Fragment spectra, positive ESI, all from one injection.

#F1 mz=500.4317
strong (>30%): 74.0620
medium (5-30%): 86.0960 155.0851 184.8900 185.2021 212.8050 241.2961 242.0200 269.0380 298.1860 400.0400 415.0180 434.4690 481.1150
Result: Not annotated. Elutes at 3460 s.

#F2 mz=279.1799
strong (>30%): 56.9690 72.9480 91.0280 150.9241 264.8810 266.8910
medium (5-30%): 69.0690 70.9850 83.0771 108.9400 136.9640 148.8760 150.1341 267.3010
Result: Not annotated. Elutes at 3473 s.

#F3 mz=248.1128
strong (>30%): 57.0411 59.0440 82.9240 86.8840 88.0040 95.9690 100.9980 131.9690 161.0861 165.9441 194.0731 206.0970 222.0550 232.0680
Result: Tentative composition C10H18NO6+. Some main peaks are unassigned, so the spectrum may be mixed. Elutes at 3472 s.

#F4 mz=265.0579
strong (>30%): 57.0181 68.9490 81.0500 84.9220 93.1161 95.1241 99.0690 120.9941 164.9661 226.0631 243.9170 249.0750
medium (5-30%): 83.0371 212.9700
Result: Not annotated. Elutes at 3470 s.

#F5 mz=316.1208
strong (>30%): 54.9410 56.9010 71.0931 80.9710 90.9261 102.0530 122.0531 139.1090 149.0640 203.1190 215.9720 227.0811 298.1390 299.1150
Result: No annotation. Elutes at 3473 s.

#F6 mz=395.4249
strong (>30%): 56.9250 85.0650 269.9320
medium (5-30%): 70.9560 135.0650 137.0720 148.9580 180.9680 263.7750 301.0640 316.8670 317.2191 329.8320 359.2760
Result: Not annotated. Elutes at 3465 s.

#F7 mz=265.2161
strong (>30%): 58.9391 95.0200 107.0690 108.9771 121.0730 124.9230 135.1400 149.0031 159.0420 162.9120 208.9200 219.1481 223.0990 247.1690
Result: Not annotated. Elutes at 3468 s.

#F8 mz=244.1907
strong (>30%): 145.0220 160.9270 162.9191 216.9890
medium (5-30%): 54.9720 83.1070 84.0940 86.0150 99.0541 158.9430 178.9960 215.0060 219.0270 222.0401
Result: Tentative composition C13H26NO3+. Some main peaks are unassigned, so the spectrum may be mixed. Elutes at 3459 s.

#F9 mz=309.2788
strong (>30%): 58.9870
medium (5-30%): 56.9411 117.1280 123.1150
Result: Tentative composition C20H37O2+. Some main peaks are unassigned, so the spectrum may be mixed. Elutes at 3456 s.

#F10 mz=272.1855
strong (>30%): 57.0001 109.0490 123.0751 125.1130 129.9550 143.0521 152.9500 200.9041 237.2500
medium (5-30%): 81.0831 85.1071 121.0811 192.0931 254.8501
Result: Tentative composition C14H26NO4+. Some main peaks are unassigned, so the spectrum may be mixed. Elutes at 3470 s.

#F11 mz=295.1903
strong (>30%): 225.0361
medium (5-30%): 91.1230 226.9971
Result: Tentative composition C17H27O4+. Another ion of the same compound would help confirm this. Some main peaks are unassigned, so the spectrum may be mixed. Elutes at 3466 s.

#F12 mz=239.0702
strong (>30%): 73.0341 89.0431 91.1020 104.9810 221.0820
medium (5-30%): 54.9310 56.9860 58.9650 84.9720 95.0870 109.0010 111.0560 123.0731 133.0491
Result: Tentative composition C15H11O3+. A better scan would help confirm this. Some main peaks are unassigned, so the spectrum may be mixed. Elutes at 3470 s.

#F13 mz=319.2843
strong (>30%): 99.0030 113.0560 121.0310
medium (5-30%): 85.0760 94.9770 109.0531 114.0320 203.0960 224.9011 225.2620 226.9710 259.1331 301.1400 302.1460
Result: No confident match or formula. Elutes at 3466 s.

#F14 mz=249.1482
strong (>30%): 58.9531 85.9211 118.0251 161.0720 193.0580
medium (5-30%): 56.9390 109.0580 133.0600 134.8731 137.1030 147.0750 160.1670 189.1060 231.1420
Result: Tentative composition C15H21O3+. A better scan would help confirm this. Some main peaks are unassigned, so the spectrum may be mixed. Elutes at 3473 s.

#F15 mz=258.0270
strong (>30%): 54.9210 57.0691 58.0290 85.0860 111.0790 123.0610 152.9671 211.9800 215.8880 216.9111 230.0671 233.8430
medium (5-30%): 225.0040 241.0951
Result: Unassigned. Elutes at 3467 s.

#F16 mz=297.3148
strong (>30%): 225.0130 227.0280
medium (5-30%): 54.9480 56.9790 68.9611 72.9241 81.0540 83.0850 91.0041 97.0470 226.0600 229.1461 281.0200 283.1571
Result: No confident match or formula. Elutes at 3473 s.

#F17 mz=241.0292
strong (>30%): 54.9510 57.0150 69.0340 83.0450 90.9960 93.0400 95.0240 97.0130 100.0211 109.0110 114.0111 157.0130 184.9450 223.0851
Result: Unassigned. Elutes at 3470 s.

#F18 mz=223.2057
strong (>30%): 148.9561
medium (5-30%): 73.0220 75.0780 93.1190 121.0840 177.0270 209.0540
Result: Tentative composition C15H27O+. Some main peaks are unassigned, so the spectrum may be mixed. Elutes at 3465 s.

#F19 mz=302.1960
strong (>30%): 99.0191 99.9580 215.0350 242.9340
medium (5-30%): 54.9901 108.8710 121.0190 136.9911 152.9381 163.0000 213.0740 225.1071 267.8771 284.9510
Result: No confident match or formula. Elutes at 3471 s.

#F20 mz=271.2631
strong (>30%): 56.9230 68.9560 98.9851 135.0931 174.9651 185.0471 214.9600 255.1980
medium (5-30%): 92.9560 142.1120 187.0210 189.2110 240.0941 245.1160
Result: Tentative composition C17H35O2+. Some main peaks are unassigned, so the spectrum may be mixed. Elutes at 3466 s.

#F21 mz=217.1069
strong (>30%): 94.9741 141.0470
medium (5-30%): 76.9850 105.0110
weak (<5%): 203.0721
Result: Tentative composition C10H17O5+. Another ion of the same compound would help confirm this. Some main peaks are unassigned, so the spectrum may be mixed. Elutes at 3473 s.

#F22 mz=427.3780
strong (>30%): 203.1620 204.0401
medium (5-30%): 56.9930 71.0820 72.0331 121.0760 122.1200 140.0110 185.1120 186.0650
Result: The ion is C26H51O4+. A better scan would help confirm this. Some main peaks are unassigned, so the spectrum may be mixed. Elutes at 3472 s.

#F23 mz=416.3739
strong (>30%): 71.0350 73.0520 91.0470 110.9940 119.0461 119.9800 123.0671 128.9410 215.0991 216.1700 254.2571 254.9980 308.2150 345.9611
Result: Tentative composition C24H50NO4+. Some main peaks are unassigned, so the spectrum may be mixed. Elutes at 3464 s.

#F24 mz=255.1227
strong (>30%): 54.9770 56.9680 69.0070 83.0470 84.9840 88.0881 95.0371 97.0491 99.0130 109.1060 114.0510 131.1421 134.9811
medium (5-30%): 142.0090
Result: No annotation. Elutes at 3463 s.

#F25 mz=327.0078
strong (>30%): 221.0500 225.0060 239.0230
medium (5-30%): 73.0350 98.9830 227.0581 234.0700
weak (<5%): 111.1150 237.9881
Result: Tentative composition C9H19Cl3O4P+. Elutes at 3473 s.

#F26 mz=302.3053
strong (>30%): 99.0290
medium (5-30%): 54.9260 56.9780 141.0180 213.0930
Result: Tentative composition C18H40NO2+. Some main peaks are unassigned, so the spectrum may be mixed. Elutes at 3469 s.

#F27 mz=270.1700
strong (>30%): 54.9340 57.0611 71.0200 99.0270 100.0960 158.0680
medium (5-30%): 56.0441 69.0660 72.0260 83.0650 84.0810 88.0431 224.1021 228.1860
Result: Tentative composition C14H24NO4+. Some main peaks are unassigned, so the spectrum may be mixed. Elutes at 3462 s.

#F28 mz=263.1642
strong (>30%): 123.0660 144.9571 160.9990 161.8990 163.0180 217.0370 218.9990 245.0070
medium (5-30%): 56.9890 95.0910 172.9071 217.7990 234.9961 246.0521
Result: Tentative composition C16H23O3+. Some main peaks are unassigned, so the spectrum may be mixed. Elutes at 3462 s.

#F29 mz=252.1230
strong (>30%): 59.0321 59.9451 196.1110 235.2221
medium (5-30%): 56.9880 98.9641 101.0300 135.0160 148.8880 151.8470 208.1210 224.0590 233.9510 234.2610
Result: Tentative composition C13H18NO4+. Some main peaks are unassigned, so the spectrum may be mixed. Elutes at 3460 s.

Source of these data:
Source: Homo sapiens
MS platform: Orbitrap Eclipse
Study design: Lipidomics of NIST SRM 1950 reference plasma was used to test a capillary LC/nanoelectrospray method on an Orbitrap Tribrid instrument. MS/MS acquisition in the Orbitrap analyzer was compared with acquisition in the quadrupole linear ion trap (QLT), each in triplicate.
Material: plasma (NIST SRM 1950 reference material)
Method: MS/MS in quadrupole linear ion trap
Dataset: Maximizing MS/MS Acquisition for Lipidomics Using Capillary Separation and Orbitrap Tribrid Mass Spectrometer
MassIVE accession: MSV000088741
